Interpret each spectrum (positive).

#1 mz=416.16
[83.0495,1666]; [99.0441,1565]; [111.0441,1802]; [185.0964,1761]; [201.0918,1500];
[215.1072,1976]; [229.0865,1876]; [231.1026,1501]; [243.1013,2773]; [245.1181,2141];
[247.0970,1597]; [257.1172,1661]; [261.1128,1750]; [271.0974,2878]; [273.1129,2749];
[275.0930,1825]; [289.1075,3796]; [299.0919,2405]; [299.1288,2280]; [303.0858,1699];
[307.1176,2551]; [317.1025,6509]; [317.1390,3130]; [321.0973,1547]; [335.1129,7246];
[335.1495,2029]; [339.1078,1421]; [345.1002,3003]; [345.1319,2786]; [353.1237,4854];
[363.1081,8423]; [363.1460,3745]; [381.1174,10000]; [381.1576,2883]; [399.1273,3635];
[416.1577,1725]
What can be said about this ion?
Low-mass fragments fit 111.0441 C6H7O2+, 99.0441 C5H7O2+, 83.0495 C5H7O+. RT 192 s.

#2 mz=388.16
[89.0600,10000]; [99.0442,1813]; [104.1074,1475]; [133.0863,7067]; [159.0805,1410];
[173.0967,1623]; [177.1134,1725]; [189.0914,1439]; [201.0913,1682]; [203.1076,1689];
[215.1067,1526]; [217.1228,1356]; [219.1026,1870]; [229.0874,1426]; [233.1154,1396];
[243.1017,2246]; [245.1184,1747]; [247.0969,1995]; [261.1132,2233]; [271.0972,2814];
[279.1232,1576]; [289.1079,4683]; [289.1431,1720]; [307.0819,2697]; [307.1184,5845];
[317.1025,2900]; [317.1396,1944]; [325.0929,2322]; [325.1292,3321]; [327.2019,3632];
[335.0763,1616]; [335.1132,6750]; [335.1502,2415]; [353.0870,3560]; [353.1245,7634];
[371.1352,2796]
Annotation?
Low-mass fragments fit 133.0863 C6H13O3+, 104.1074 C5H14NO+, 99.0442 C5H7O2+, 89.0600 C4H9O2+. RT 194 s.

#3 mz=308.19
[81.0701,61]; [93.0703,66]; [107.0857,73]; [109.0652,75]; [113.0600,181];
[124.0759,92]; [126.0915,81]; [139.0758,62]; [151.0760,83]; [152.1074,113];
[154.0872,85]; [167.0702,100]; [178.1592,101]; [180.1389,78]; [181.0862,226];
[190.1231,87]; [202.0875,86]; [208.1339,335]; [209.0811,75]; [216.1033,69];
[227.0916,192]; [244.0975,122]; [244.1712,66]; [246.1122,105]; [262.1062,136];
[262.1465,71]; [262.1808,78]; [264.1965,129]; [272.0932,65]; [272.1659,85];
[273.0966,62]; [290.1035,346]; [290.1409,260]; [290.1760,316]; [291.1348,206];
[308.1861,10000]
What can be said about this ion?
Probably not a sample metabolite as such: calcium adduct ion, CaC16H30NO2+. Confidence 0.53. RT 189 s.

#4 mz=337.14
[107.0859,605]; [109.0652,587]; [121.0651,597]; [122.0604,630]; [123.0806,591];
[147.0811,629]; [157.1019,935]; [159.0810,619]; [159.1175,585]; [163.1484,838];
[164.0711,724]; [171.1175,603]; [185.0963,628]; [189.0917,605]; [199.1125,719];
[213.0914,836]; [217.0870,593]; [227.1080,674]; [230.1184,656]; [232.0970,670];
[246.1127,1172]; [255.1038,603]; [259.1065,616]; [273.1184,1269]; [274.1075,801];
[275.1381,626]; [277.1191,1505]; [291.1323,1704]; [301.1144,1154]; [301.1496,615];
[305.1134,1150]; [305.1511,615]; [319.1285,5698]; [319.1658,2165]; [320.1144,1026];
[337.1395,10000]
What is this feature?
Low-mass fragments fit 171.1175 C13H15+, 163.1484 C12H19+, 159.1175 C12H15+, 157.1019 C12H13+, 123.0806 C8H11O+, 122.0604 C7H8NO+, 121.0651 C8H9O+, 109.0652 C7H9O+, 107.0859 C8H11+. RT 191 s.

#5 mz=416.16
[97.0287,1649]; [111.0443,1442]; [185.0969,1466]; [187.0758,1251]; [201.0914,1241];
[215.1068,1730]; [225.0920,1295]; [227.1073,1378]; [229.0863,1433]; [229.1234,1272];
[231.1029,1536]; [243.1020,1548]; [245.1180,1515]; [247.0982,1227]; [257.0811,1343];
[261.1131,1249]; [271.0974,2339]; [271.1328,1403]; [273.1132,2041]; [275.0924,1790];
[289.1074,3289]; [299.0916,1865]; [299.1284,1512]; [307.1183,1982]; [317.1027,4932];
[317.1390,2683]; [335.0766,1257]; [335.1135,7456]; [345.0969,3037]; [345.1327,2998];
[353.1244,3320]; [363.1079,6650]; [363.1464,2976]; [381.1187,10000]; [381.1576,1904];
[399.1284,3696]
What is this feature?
Low-mass fragments fit 111.0443 C6H7O2+, 97.0287 C5H5O2+. RT 186 s.

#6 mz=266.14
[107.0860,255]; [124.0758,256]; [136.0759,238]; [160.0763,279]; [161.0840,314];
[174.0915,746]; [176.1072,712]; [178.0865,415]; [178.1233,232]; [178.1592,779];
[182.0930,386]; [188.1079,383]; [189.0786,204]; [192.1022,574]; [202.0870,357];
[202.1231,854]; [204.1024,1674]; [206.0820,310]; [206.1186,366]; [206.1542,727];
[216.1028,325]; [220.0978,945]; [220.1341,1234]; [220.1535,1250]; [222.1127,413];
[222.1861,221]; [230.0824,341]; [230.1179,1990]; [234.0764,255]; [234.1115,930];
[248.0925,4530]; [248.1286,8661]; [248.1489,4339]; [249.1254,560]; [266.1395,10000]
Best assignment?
Probably not a sample metabolite as such: calcium adduct ion, CaC11H25NO2Na+. Confidence 0.53. RT 184 s.

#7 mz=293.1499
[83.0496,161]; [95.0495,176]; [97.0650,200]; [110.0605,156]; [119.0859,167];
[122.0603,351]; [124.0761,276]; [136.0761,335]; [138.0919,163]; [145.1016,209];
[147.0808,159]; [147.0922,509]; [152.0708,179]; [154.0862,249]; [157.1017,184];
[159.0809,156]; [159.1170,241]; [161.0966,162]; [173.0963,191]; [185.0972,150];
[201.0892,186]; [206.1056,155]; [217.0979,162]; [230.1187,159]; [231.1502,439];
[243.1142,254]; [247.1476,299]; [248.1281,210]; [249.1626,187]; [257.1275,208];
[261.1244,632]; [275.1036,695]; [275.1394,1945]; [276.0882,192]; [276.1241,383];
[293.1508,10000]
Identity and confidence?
Low-mass fragments fit 159.1170 C12H15+, 157.1017 C12H13+, 152.0708 C8H10NO2+, 147.0922 C9H11N2+, 145.1016 C11H13+, 138.0919 C8H12NO+, 136.0761 C8H10NO+, 124.0761 C7H10NO+, 122.0603 C7H8NO+, 119.0859 C9H11+, 110.0605 C6H8NO+, 97.0650 C6H9O+, 95.0495 C6H7O+, 83.0496 C5H7O+. RT 191 s.

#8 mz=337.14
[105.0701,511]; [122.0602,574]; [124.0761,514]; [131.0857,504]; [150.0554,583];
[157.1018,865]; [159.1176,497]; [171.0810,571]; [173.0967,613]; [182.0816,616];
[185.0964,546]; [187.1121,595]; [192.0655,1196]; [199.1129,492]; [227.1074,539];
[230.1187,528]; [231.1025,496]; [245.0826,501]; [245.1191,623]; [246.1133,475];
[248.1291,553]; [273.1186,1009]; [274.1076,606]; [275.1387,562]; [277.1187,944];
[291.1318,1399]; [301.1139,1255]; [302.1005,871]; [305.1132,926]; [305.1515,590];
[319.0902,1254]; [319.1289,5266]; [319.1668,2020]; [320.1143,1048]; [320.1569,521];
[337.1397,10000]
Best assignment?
Low-mass fragments fit 159.1176 C12H15+, 157.1018 C12H13+, 131.0857 C10H11+, 124.0761 C7H10NO+, 122.0602 C7H8NO+, 105.0701 C8H9+. RT 178 s.

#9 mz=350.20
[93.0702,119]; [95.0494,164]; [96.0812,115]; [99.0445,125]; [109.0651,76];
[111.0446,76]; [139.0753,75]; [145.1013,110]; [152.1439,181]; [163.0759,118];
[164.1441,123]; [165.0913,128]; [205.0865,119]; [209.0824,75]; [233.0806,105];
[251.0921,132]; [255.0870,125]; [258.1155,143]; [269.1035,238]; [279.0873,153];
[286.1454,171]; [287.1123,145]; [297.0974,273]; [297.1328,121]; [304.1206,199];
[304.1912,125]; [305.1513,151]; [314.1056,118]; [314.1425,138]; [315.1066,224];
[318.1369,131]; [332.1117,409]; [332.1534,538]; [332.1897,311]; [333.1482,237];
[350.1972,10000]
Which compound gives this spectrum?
Low-mass fragments fit 164.1441 C11H18N+, 152.1439 C10H18N+, 145.1013 C11H13+, 111.0446 C6H7O2+, 109.0651 C7H9O+, 99.0445 C5H7O2+, 96.0812 C6H10N+, 95.0494 C6H7O+, 93.0702 C7H9+. RT 190 s.

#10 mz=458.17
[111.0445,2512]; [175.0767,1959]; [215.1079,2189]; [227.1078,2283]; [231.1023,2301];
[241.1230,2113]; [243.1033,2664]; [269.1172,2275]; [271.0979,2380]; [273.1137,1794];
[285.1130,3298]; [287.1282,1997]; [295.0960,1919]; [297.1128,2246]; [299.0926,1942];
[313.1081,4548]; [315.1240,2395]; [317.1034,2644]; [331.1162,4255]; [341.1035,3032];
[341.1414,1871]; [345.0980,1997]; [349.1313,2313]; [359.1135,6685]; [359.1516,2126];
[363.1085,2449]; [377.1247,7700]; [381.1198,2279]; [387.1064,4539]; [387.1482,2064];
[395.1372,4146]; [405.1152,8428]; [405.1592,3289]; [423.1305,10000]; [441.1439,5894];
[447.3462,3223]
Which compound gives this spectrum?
Low-mass fragments fit 111.0445 C6H7O2+. RT 192 s.

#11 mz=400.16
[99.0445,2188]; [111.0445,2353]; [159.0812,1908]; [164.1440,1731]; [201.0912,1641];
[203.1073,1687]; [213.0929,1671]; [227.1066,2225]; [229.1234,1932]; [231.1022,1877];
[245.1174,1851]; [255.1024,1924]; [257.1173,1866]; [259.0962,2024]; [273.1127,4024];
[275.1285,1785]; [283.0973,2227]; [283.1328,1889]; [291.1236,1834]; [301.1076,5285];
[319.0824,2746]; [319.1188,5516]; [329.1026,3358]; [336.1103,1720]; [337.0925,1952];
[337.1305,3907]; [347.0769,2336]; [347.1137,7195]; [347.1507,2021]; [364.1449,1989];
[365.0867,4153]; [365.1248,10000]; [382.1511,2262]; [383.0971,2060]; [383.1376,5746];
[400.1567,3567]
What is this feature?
Low-mass fragments fit 164.1440 C11H18N+, 111.0445 C6H7O2+, 99.0445 C5H7O2+. RT 184 s.

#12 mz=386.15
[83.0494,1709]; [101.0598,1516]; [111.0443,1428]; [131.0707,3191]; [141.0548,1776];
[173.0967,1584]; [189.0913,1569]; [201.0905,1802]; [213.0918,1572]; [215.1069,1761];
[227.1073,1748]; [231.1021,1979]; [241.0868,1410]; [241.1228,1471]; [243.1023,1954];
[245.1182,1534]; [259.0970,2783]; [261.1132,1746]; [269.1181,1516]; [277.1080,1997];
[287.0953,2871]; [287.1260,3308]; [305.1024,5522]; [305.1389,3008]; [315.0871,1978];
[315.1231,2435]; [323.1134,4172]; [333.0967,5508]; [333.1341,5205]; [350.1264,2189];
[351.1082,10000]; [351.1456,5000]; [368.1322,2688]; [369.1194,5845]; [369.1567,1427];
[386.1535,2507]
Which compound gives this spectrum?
Probably not a sample metabolite as such: calcium adduct ion, CaC16H28NO7+. Confidence 0.64. RT 188 s.

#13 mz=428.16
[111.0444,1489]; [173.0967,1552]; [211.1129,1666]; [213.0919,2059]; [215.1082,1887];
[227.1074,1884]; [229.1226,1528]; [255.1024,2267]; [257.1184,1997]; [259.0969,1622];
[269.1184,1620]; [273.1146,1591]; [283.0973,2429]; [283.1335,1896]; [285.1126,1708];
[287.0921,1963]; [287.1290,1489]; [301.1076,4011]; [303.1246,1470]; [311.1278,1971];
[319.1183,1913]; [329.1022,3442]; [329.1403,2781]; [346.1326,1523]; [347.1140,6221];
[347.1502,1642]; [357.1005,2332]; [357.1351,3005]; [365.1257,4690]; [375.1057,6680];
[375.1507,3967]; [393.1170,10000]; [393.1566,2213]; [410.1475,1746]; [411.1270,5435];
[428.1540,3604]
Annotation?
Reads as metal adduct ion. A better scan would help confirm this. Confidence 0.73. RT 190 s.

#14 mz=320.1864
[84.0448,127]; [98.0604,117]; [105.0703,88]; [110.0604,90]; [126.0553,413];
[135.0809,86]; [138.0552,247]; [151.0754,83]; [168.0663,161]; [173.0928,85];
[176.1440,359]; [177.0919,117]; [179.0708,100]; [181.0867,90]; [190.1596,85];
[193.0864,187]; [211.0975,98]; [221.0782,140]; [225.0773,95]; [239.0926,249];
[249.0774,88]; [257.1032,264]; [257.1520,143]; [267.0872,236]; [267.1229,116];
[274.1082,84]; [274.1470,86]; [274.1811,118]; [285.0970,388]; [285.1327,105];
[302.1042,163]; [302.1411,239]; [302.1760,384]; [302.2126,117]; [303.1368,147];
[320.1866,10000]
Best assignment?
Low-mass fragments fit 168.0663 C8H10NO3+, 138.0552 C7H8NO2+, 135.0809 C9H11O+, 126.0553 C6H8NO2+, 110.0604 C6H8NO+, 105.0703 C8H9+, 98.0604 C5H8NO+, 84.0448 C4H6NO+. RT 191 s.

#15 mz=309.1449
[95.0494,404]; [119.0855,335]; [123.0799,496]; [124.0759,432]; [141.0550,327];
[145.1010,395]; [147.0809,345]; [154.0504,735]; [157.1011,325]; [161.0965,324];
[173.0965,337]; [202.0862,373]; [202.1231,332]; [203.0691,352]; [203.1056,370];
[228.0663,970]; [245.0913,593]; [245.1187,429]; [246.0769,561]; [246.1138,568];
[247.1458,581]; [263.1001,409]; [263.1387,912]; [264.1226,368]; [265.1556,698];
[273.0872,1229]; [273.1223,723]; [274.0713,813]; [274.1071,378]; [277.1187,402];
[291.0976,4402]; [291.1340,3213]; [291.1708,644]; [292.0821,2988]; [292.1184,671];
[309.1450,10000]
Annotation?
Low-mass fragments fit 157.1011 C12H13+, 154.0504 C7H8NO3+, 145.1010 C11H13+, 141.0550 C7H9O3+, 124.0759 C7H10NO+, 119.0855 C9H11+, 95.0494 C6H7O+. RT 181 s.

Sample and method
Source given for the study: environmental samples
Mass spectrometer: Q Exactive
Preparation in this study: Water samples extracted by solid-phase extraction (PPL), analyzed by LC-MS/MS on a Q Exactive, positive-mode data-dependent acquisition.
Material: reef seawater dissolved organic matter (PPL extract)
Extract: solid-phase extraction (PPL)
Setting: coral reef, Moorea
Project: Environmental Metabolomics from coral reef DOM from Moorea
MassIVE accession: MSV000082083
